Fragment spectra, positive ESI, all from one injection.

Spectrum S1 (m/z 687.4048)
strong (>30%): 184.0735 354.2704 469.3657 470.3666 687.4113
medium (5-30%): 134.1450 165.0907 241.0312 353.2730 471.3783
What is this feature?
Not annotated. Elutes at 5.3 min.

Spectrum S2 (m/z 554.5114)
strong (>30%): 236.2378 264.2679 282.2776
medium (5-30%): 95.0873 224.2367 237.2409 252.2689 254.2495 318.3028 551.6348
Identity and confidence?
Tentative composition C34H68NO4+. Confidence 0.78. Elutes at 6.9 min.
Peak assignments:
224.2367 = C15H30N+
236.2378 = C16H30N+
252.2689 = C17H34N+
254.2495 = C16H32NO+
264.2679 = C18H34N+
318.3028 = C18H40NO3+

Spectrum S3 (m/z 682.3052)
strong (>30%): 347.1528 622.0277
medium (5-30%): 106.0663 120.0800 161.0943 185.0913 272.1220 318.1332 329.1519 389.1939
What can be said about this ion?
Small ions: 106.0663 C7H8N+. Elutes at 1.8 min.

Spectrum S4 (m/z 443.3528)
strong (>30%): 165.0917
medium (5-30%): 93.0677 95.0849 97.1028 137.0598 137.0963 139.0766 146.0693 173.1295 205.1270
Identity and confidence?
Tentative composition C29H47O3+. Confidence 0.80. Elutes at 6.8 min.
Peak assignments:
95.0849 = C7H11+
137.0598 = C8H9O2+
137.0963 = C9H13O+
139.0766 = C8H11O2+
165.0917 = C10H13O2+

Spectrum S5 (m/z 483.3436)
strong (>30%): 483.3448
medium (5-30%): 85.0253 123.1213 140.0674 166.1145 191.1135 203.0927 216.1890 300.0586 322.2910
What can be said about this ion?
Tentative composition C29H48NaO4+. This ion alone may not settle the call. Elutes at 6.3 min.

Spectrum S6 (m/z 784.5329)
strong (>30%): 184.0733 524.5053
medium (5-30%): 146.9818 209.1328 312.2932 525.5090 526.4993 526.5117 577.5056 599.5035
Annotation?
Likely formula C39H78NO12P ([M+H]+, ion C39H79NO12P+). Likely class: Sphingolipids. A better scan would help confirm this. Confidence 0.87. Elutes at 5.8 min.
Peak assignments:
184.0733 = C5H15NO4P+
209.1328 = C16H17+
524.5053 = C33H66NO3+
526.4993 = C36H64NO+
577.5056 = C33H69O7+

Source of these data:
Source: Mus musculus
Acquired on: impact
Study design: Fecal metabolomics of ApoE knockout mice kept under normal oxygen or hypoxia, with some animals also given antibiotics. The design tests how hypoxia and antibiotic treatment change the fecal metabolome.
Genotype: ApoE knockout
Material: feces
Dataset: ApoE-Knockout Mice Hypoxia Antibiotics
MassIVE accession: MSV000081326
